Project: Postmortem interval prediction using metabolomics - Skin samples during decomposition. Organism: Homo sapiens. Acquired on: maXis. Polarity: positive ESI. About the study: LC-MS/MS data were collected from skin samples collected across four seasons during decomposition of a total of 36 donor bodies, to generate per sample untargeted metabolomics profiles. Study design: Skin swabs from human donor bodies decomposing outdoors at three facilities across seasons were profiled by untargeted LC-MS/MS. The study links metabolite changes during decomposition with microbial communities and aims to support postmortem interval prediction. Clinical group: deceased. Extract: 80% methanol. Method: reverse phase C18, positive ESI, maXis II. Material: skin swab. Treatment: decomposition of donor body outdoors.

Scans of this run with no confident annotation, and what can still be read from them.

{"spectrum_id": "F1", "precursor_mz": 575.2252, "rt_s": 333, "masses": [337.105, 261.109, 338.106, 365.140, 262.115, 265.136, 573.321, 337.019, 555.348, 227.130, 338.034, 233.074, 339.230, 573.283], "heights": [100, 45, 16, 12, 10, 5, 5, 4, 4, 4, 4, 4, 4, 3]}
Ion formula probably C31H36NaO9+.
Peaks:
  261.109 C13H18NaO4+

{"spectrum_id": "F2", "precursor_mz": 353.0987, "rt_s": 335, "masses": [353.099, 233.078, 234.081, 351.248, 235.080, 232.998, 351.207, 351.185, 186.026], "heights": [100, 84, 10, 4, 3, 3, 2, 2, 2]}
C18H18NaO6+; most likely C18H18O6 as [M+Na]+. No structure assigned. This scan alone may not settle the call.
Structure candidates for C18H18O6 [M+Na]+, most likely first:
  0.18 O=C(OCCOCCOC(=O)c1ccccc1O)c1ccccc1 (in silico)
  0.82 none of these

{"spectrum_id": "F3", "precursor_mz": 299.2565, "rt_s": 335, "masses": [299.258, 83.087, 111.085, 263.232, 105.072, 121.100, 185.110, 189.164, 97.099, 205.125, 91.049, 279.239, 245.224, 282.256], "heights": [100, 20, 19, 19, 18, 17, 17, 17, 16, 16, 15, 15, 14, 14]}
Ion formula probably C18H35O3+. Much of the strong signal is not assigned to this ion.

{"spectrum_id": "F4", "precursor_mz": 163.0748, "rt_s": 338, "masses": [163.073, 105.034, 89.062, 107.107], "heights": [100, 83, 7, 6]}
C10H11O2+; most likely C10H10O2 as [M+H]+. No structure assigned.
Structure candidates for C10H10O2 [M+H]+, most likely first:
  0.35 Allyl benzoate, C=CCOC(=O)c1ccccc1
  0.14 1-(7-methoxycyclohepta-1,3,4,6-tetraen-1-yl)ethanone, COC1=CC=C=CC=C1C(C)=O
  0.09 Benzoylacetone, CC(=O)CC(=O)c1ccccc1
  0.42 none of these
Peaks:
  105.034 C7H5O+

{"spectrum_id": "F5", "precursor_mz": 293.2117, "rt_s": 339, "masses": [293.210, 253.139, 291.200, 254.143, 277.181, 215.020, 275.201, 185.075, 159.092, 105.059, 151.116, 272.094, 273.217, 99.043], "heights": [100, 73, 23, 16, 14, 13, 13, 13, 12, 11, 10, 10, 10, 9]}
Ion formula probably C18H29O3+. This scan alone may not settle the call. Much of the strong signal is not assigned to this ion.

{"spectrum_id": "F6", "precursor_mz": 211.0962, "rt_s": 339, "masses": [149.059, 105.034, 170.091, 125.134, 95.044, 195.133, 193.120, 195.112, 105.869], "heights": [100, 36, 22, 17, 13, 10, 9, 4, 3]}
[M+H]+ of C11H14O4, probably 2-(2-Hydroxyethoxy)ethyl benzoate, O=C(OCCOCCO)c1ccccc1.
Structure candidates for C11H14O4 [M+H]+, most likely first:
  0.70 2-(2-Hydroxyethoxy)ethyl benzoate, O=C(OCCOCCO)c1ccccc1
  0.30 none of these
Peaks:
  105.034 C7H5O+ benzoyl
  149.059 C9H9O2+

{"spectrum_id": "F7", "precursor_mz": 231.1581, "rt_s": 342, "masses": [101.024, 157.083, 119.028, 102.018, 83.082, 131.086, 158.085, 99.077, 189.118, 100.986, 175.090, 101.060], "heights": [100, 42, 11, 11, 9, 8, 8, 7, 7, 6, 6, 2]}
[M+H]+ of C12H22O4, probably Dibutyl succinate, CCCCOC(=O)CCC(=O)OCCCC. Class: Fatty Acyls. This scan alone may not settle the call.
Structure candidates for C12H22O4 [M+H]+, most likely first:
  0.78 Dibutyl succinate, CCCCOC(=O)CCC(=O)OCCCC
  0.22 none of these
Peaks:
  101.024 C4H5O3+
  131.086 C10H11+

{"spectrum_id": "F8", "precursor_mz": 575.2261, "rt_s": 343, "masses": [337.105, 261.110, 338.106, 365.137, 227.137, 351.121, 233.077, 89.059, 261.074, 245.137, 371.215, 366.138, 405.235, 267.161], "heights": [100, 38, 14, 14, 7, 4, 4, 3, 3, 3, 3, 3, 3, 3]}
Ion formula probably C31H36NaO9+.

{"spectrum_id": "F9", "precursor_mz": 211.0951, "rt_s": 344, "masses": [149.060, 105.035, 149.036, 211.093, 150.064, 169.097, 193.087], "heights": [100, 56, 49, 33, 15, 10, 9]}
[M+H]+ of C11H14O4, probably 2-(2-Hydroxyethoxy)ethyl benzoate, O=C(OCCOCCO)c1ccccc1. Class: Benzene and substituted derivatives.
Structure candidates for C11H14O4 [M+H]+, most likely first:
  0.73 2-(2-Hydroxyethoxy)ethyl benzoate, O=C(OCCOCCO)c1ccccc1
  0.27 none of these
Peaks:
  105.035 C7H5O+ benzoyl
  149.060 C9H9O2+
  193.087 C11H13O3+

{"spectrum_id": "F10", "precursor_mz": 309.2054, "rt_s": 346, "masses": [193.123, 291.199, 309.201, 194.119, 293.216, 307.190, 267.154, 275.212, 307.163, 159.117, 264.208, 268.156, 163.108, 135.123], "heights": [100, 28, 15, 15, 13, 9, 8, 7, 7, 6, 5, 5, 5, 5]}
Ion formula probably C18H29O4+.
Peaks:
  159.117 C12H15+
  193.123 C12H17O2+
  291.199 C18H27O3+

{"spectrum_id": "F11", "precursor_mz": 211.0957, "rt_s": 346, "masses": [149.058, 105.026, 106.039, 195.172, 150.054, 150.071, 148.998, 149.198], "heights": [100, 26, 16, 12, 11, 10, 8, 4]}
Composition C11H15O4+; not identified further. This scan alone may not settle the call. Much of the strong signal is not assigned to this ion.

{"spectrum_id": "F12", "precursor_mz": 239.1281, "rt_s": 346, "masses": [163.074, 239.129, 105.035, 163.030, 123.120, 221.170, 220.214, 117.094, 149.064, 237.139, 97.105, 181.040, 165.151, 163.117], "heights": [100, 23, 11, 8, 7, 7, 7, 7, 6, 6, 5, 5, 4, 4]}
Composition C13H19O4+; not identified further. This scan alone may not settle the call. Much of the strong signal is not assigned to this ion.

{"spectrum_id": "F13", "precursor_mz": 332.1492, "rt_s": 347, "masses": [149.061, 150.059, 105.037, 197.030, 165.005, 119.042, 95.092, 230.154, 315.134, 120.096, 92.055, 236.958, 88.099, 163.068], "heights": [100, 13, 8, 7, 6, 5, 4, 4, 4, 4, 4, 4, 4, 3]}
Composition C18H22NO5+; not identified further. This scan alone may not settle the call.
Peaks:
  149.061 C9H9O2+
  230.154 C15H20NO+

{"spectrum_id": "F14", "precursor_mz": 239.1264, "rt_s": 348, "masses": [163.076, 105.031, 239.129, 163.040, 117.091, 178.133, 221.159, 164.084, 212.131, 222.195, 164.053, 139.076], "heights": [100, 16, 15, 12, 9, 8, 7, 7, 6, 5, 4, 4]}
C13H19O4+; most likely C13H18O4 as [M+H]+. No structure assigned. Class: Benzene and substituted derivatives. This scan alone may not settle the call.
Peaks:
  117.091 C6H13O2+
  163.076 C10H11O2+
  239.129 C13H19O4+ (precursor)

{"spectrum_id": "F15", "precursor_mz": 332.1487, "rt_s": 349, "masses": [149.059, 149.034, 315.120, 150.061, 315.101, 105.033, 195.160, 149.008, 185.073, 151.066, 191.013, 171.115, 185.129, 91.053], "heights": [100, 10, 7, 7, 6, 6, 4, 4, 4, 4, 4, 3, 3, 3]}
Ion formula probably C18H22NO5+. This scan alone may not settle the call.
Peaks:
  105.033 C7H5O+
  149.059 C9H9O2+
  315.120 C18H19O5+

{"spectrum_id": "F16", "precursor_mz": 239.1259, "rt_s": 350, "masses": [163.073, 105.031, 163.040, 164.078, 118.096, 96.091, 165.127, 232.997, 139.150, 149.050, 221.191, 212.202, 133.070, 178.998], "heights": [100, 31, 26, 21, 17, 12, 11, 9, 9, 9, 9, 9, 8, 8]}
Composition C13H19O4+; not identified further. This scan alone may not settle the call. Much of the strong signal is not assigned to this ion.

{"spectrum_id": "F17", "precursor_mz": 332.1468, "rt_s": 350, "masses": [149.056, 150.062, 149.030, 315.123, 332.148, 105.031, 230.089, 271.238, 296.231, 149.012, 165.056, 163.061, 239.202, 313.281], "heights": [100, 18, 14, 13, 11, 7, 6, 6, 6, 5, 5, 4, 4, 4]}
Ion formula probably C18H22NO5+. This scan alone may not settle the call. Much of the strong signal is not assigned to this ion.

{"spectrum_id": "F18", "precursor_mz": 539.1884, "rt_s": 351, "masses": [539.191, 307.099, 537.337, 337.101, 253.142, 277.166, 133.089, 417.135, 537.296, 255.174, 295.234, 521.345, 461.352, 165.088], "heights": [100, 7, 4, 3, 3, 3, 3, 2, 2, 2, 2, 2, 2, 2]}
Composition C27H32NaO10+; not identified further. This ion alone may not settle the call.

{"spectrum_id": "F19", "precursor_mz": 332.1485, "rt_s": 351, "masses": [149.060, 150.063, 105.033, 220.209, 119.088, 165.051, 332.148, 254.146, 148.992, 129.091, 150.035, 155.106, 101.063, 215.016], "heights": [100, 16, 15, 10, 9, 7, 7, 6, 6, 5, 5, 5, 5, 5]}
C18H18O5, seen as [M+NH4]+; assigned to Diethylene glycol dibenzoate, O=C(OCCOCCOC(=O)c1ccccc1)c1ccccc1. Class: Benzene and substituted derivatives. This scan alone may not settle the call.
Structure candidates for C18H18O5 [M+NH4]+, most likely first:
  0.91 Diethylene glycol dibenzoate, O=C(OCCOCCOC(=O)c1ccccc1)c1ccccc1
  0.09 none of these
Peaks:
  105.033 C7H5O+ benzoyl
  129.091 C7H13O2+
  149.060 C9H9O2+
  155.106 C9H15O2+
  332.148 C18H22NO5+ (precursor)

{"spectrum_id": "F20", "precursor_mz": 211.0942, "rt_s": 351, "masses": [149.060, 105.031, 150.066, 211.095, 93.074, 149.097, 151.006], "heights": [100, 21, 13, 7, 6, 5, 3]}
[M+H]+ of C11H14O4, probably 2-(2-Hydroxyethoxy)ethyl benzoate, O=C(OCCOCCO)c1ccccc1. Class: Benzene and substituted derivatives.
Structure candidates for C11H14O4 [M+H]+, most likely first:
  0.75 2-(2-Hydroxyethoxy)ethyl benzoate, O=C(OCCOCCO)c1ccccc1
  0.25 none of these
Peaks:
  149.060 C9H9O2+
  149.097 C10H13O+
  211.095 C11H15O4+ (precursor)

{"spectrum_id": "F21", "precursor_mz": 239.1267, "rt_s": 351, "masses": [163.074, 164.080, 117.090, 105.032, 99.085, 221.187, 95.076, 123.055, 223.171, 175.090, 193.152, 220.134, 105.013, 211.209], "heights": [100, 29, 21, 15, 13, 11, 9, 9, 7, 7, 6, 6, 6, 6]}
Ion formula probably C13H19O4+. This scan alone may not settle the call. Much of the strong signal is not assigned to this ion.

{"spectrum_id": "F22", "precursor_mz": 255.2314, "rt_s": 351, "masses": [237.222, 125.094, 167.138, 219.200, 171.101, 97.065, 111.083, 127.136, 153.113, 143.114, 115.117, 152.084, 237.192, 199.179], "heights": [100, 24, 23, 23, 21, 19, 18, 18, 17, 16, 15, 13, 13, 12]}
A weak lead: FA 16:1, C16H30O2, [M+H]+. Much of the strong signal is not assigned to this ion.

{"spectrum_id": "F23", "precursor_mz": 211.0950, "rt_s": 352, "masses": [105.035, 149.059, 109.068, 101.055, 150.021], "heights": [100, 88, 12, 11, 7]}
Tentatively 2-(2-Hydroxyethoxy)ethyl benzoate, O=C(OCCOCCO)c1ccccc1 (C11H14O4, [M+H]+). Class: Benzene and substituted derivatives.
Structure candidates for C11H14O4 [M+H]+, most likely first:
  0.56 2-(2-Hydroxyethoxy)ethyl benzoate, O=C(OCCOCCO)c1ccccc1
  0.07 2-(methoxymethoxy)ethyl benzoate, COCOCCOC(=O)c1ccccc1
  0.37 none of these
Peaks:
  105.035 C7H5O+
  149.059 C9H9O2+

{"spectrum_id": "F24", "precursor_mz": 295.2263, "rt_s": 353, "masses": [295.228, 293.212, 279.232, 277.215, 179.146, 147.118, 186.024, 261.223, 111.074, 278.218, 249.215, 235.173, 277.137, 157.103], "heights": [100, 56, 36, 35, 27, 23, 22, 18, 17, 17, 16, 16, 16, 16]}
Ion formula probably C18H31O3+.

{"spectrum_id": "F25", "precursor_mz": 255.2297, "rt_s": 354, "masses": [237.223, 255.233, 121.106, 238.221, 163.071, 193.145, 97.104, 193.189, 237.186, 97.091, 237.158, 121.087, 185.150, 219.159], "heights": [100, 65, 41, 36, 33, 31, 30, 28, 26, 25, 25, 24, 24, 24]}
A weak lead: FA 16:1, C16H30O2, [M+H]+. Much of the strong signal is not assigned to this ion.

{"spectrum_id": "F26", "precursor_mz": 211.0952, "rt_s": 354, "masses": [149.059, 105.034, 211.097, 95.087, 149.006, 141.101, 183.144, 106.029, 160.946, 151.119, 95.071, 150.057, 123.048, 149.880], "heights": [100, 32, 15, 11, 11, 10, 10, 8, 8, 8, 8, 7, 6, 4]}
[M+H]+ of C11H14O4, probably 2-(2-Hydroxyethoxy)ethyl benzoate, O=C(OCCOCCO)c1ccccc1. Class: Benzene and substituted derivatives. This scan alone may not settle the call.
Structure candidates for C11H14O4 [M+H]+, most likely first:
  0.76 2-(2-Hydroxyethoxy)ethyl benzoate, O=C(OCCOCCO)c1ccccc1
  0.24 none of these
Peaks:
  95.087 C7H11+
  105.034 C7H5O+ benzoyl
  149.059 C9H9O2+
  211.097 C11H15O4+ (precursor)

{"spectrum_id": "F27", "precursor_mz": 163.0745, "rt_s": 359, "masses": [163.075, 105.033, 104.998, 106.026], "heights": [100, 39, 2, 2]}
C10H11O2+; most likely C10H10O2 as [M+H]+. No structure assigned.
Structure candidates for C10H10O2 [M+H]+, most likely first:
  0.35 Allyl benzoate, C=CCOC(=O)c1ccccc1
  0.09 Benzoylacetone, CC(=O)CC(=O)c1ccccc1
  0.04 1-(7-methoxycyclohepta-1,3,4,6-tetraen-1-yl)ethanone, COC1=CC=C=CC=C1C(C)=O
  0.52 none of these
Peaks:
  105.033 C7H5O+
  163.075 C10H11O2+ (precursor)

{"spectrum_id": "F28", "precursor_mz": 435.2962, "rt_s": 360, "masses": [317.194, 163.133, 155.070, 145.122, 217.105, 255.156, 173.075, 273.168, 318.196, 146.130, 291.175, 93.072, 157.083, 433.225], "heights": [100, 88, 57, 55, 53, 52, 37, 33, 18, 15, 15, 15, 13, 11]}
Tentatively Bis[2-(2-butoxyethoxy)ethyl] hexandioate, CCCCOCCOCCOC(=O)CCCCC(=O)OCCOCCOCCCC or a related isomer (C22H42O8, [M+H]+). This scan alone may not settle the call.
Structure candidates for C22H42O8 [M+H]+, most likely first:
  0.25 Bis[2-(2-butoxyethoxy)ethyl] hexandioate, CCCCOCCOCCOC(=O)CCCCC(=O)OCCOCCOCCCC
  0.04 CCCCCCCCCCCC(=O)OCC(O)C1OCC(OCCO)C1OCCO
  0.03 CCCCOCCOCCOC(=O)CCCC(CCOCCOCCCC)C(=O)O
  0.68 none of these
Peaks:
  145.122 C8H17O2+
  155.070 C8H11O3+
  163.133 C8H19O3+
  273.168 C14H25O5+
  317.194 C16H29O6+

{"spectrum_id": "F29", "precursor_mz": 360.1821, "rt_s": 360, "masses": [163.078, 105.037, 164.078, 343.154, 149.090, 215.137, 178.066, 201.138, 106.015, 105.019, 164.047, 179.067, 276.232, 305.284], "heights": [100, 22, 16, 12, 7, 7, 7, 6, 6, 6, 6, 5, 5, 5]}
Composition C20H26NO5+; not identified further. This scan alone may not settle the call. Much of the strong signal is not assigned to this ion.
